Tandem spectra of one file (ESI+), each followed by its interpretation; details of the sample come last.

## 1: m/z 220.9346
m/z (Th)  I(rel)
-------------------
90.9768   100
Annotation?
Reads as inorganic or metal-containing ion. tR 8 s. CE 30.

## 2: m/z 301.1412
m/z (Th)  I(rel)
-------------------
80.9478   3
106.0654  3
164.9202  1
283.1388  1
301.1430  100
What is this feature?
Ion formula C16H22NaO4+; adduct and structure open. Another ion of the same compound would help confirm this. tR 10 s. CE 30.

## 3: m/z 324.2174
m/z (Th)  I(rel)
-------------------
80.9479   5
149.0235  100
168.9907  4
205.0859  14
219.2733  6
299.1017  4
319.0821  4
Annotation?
Ion C18H30NO4+, likely [M+NH4]+ of C18H26O4; structure open. Class: Benzene and substituted derivatives. tR 7 s. CE 30.
Assigned peaks: 149.0235: C8H5O3+
Structure candidates for C18H26O4 [M+NH4]+, most likely first: 1-O-butyl 2-O-hexyl benzene-1,2-dicarboxylate, CCCCCCOC(=O)c1ccccc1C(=O)OCCCC, p=12%; other, p=88%

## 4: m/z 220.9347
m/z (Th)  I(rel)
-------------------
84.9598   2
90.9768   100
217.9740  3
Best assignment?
Reads as inorganic or metal-containing ion. tR 18 s. CE 30.

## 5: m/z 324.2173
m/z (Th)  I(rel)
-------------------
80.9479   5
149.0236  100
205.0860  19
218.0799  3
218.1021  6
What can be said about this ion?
Ion C18H30NO4+, likely [M+NH4]+ of C18H26O4; structure open. Class: Benzene and substituted derivatives. tR 20 s. CE 30.
Assigned peaks: 149.0236: C8H5O3+
Structure candidates for C18H26O4 [M+NH4]+, most likely first: 1-O-butyl 2-O-hexyl benzene-1,2-dicarboxylate, CCCCCCOC(=O)c1ccccc1C(=O)OCCCC, p=12%; other, p=88%

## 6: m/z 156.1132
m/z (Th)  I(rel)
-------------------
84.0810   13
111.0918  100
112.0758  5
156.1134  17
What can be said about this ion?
Ion C7H14N3O+, likely [M+H]+ of C7H13N3O; structure open. Class: Carboxylic acids and derivatives. tR 9 s. CE 30.
Assigned peaks: 156.1134: precursor; 112.0758: C6H10NO+ (CH4N2 lost); 111.0918: C6H11N2+ (CH3NO lost); 84.0810: C5H10N+ (C2H4N2O lost)

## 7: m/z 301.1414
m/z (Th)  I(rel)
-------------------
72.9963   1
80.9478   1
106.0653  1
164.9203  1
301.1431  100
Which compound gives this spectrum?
Ion formula C16H22NaO4+; adduct and structure open. Another ion of the same compound would help confirm this. tR 15 s. CE 30.

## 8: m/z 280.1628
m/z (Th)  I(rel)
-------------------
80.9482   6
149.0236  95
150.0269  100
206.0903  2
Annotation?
Ion formula C16H23O4+; adduct and structure open. The selected precursor is its M+1 isotope peak. tR 8 s. CE 30.

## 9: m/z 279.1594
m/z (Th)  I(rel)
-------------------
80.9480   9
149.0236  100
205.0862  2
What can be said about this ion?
Tentatively Dibutyl phthalate, CCCCOC(=O)c1ccccc1C(=O)OCCCC or a related isomer (C16H22O4, [M+H]+). Class: Benzene and substituted derivatives. tR 19 s. CE 30.
Assigned peaks: 149.0236: C8H5O3+
Structure candidates for C16H22O4 [M+H]+, most likely first: Dibutyl phthalate, CCCCOC(=O)c1ccccc1C(=O)OCCCC, p=41%; Diisobutyl phthalate, CC(C)COC(=O)c1ccccc1C(=O)OCC(C)C, p=6%; Octyl hydrogen phthalate, CCCCCCCCOC(=O)c1ccccc1C(=O)O, p=4%; other, p=49%

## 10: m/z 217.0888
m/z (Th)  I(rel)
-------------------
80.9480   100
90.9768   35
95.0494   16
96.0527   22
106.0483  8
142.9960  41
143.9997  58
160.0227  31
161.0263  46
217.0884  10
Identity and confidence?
Losses from the precursor: C4H8 to 161.0263. Low-mass fragments fit 95.0494 C6H7O+. No confident formula. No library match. The spectrum may be mixed. tR 14 s. CE 30.

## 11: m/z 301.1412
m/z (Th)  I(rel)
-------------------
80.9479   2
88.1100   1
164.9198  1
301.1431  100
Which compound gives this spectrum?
Ion formula C16H22NaO4+; adduct and structure open. Another ion of the same compound would help confirm this. tR 12 s. CE 30.

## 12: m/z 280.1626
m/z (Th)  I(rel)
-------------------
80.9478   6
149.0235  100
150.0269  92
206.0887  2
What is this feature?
Ion C16H23O4+, likely [M+H]+ of C16H22O4; structure open. Class: Benzene and substituted derivatives. The selected precursor is its M+1 isotope peak. tR 11 s. CE 30.

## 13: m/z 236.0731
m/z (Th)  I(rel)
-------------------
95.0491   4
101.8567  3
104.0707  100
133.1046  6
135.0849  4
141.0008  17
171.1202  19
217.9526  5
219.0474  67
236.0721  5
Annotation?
Losses from the precursor: NH3 to 219.0474. Low-mass fragments fit 104.0707 C4H10NO2+. No confident formula. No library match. tR 7 s. CE 30.

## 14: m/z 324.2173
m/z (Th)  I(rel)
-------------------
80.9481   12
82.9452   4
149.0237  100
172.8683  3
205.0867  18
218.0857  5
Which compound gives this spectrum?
Ion C18H30NO4+, likely [M+NH4]+ of C18H26O4; structure open. Class: Benzene and substituted derivatives. tR 15 s. CE 30.
Assigned peaks: 149.0237: C8H5O3+
Structure candidates for C18H26O4 [M+NH4]+, most likely first: 1-O-butyl 2-O-hexyl benzene-1,2-dicarboxylate, CCCCCCOC(=O)c1ccccc1C(=O)OCCCC, p=12%; other, p=88%

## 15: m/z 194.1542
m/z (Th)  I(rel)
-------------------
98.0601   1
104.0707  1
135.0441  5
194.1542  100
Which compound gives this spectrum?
Ion formula C12H20NO+; adduct and structure open. Another ion of the same compound would help confirm this. tR 20 s. CE 30.

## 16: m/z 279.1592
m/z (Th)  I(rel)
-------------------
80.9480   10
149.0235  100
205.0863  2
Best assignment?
Tentatively Dibutyl phthalate, CCCCOC(=O)c1ccccc1C(=O)OCCCC or a related isomer (C16H22O4, [M+H]+). Class: Benzene and substituted derivatives. tR 6 s. CE 30.
Assigned peaks: 149.0235: C8H5O3+
Structure candidates for C16H22O4 [M+H]+, most likely first: Dibutyl phthalate, CCCCOC(=O)c1ccccc1C(=O)OCCCC, p=47%; Diisobutyl phthalate, CC(C)COC(=O)c1ccccc1C(=O)OCC(C)C, p=6%; Octyl hydrogen phthalate, CCCCCCCCOC(=O)c1ccccc1C(=O)O, p=4%; other, p=43%

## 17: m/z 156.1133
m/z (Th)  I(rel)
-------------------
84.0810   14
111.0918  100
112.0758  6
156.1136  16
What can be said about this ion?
Ion C7H14N3O+, likely [M+H]+ of C7H13N3O; structure open. Class: Carboxylic acids and derivatives. tR 13 s. CE 30.
Assigned peaks: 156.1136: precursor; 112.0758: C6H10NO+ (CH4N2 lost); 111.0918: C6H11N2+ (CH3NO lost); 84.0810: C5H10N+ (C2H4N2O lost)

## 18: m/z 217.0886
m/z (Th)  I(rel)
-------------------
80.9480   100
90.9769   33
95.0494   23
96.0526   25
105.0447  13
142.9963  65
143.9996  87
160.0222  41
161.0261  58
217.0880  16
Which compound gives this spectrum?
Losses from the precursor: C4H8 to 161.0261. Low-mass fragments fit 95.0494 C6H7O+. No confident formula. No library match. tR 8 s. CE 30.

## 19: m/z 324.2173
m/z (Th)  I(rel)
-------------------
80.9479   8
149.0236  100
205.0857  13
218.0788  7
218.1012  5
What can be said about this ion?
Ion C18H30NO4+, likely [M+NH4]+ of C18H26O4; structure open. tR 12 s. CE 30.
Assigned peaks: 149.0236: C8H5O3+
Structure candidates for C18H26O4 [M+NH4]+, most likely first: 1-O-butyl 2-O-hexyl benzene-1,2-dicarboxylate, CCCCCCOC(=O)c1ccccc1C(=O)OCCCC, p=12%; other, p=88%

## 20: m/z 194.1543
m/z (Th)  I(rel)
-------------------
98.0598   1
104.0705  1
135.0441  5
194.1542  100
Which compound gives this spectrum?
Ion formula C12H20NO+; adduct and structure open. Another ion of the same compound would help confirm this. tR 17 s. CE 30.

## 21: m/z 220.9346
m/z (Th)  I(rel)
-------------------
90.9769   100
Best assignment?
Reads as inorganic or metal-containing ion. tR 13 s. CE 30.

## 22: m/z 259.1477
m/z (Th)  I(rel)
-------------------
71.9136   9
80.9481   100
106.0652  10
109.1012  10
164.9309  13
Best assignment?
Tentative composition C12H23N2O2S+. Another ion of the same compound would help confirm this. tR 13 s. CE 30.

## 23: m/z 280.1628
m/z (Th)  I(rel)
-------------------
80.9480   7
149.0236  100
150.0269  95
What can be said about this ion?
Ion formula C16H23O4+; adduct and structure open. Class: Benzene and substituted derivatives. The selected precursor is its M+1 isotope peak. tR 20 s. CE 30.

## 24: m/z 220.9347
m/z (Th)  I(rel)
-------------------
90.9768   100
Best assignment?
Reads as inorganic or metal-containing ion. A better scan would help confirm this. tR 16 s. CE 30.

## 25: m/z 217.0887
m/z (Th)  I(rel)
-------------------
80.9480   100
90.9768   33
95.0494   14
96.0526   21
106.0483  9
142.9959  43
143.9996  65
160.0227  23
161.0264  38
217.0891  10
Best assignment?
Losses from the precursor: C4H8 to 161.0264. Low-mass fragments fit 95.0494 C6H7O+. No confident formula. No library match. The spectrum may be mixed. tR 11 s. CE 30.

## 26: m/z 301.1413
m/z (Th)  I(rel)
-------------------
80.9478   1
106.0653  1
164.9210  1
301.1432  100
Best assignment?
Ion formula C16H22NaO4+; adduct and structure open. Another ion of the same compound would help confirm this. tR 7 s. CE 30.

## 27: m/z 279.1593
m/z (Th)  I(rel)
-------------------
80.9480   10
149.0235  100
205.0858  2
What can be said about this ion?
Ion C16H23O4+, likely [M+H]+ of C16H22O4; structure open. Class: Benzene and substituted derivatives. tR 17 s. CE 30.
Assigned peaks: 149.0235: C8H5O3+
Structure candidates for C16H22O4 [M+H]+, most likely first: Dibutyl phthalate, CCCCOC(=O)c1ccccc1C(=O)OCCCC, p=30%; Diisobutyl phthalate, CC(C)COC(=O)c1ccccc1C(=O)OCC(C)C, p=7%; other, p=63%

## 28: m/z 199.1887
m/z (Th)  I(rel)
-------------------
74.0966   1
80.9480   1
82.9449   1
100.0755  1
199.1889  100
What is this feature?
Tentative composition C12H24NO+. The selected precursor is its M+1 isotope peak. tR 18 s. CE 30.

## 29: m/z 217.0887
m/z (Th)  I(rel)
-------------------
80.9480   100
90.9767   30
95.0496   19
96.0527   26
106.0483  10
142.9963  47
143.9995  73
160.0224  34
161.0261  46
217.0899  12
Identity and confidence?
Losses from the precursor: C4H8 to 161.0261. Low-mass fragments fit 95.0496 C6H7O+. No confident formula. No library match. tR 19 s. CE 30.

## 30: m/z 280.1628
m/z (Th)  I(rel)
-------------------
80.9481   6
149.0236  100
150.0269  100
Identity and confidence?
Ion formula C16H23O4+; adduct and structure open. Class: Benzene and substituted derivatives. The selected precursor is its M+1 isotope peak. tR 16 s. CE 30.

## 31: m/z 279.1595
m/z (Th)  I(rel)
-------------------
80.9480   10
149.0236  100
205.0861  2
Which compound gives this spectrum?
Tentatively Dibutyl phthalate, CCCCOC(=O)c1ccccc1C(=O)OCCCC or a related isomer (C16H22O4, [M+H]+). Class: Benzene and substituted derivatives. tR 14 s. CE 30.
Assigned peaks: 149.0236: C8H5O3+
Structure candidates for C16H22O4 [M+H]+, most likely first: Dibutyl phthalate, CCCCOC(=O)c1ccccc1C(=O)OCCCC, p=47%; Diisobutyl phthalate, CC(C)COC(=O)c1ccccc1C(=O)OCC(C)C, p=3%; other, p=50%

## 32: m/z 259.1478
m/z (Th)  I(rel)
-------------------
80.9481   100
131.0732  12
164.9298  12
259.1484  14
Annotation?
Tentative composition C12H23N2O2S+. Another ion of the same compound would help confirm this. tR 18 s. CE 30.

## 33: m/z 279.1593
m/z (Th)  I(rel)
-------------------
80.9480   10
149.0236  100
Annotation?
Ion C16H23O4+, likely [M+H]+ of C16H22O4; structure open. Class: Benzene and substituted derivatives. tR 9 s. CE 30.
Assigned peaks: 149.0236: C8H5O3+
Structure candidates for C16H22O4 [M+H]+, most likely first: Dibutyl phthalate, CCCCOC(=O)c1ccccc1C(=O)OCCCC, p=30%; Diisobutyl phthalate, CC(C)COC(=O)c1ccccc1C(=O)OCC(C)C, p=7%; other, p=63%

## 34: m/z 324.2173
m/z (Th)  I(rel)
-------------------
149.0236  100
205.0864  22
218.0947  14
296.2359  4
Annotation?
[M+NH4]+ of C18H26O4; probably Dipentyl phthalate, CCCCCOC(=O)c1ccccc1C(=O)OCCCCC or a near isomer. Class: Benzene and substituted derivatives. tR 17 s. CE 30.
Assigned peaks: 149.0236: C8H5O3+

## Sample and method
Organism: Arabidopsis thaliana
MS platform: Thermo Q Exactive HF hybrid Orbitrap
Run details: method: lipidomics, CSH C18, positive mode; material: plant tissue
Dataset: Arabidopsis Nit1 knockout metabolomics
Repository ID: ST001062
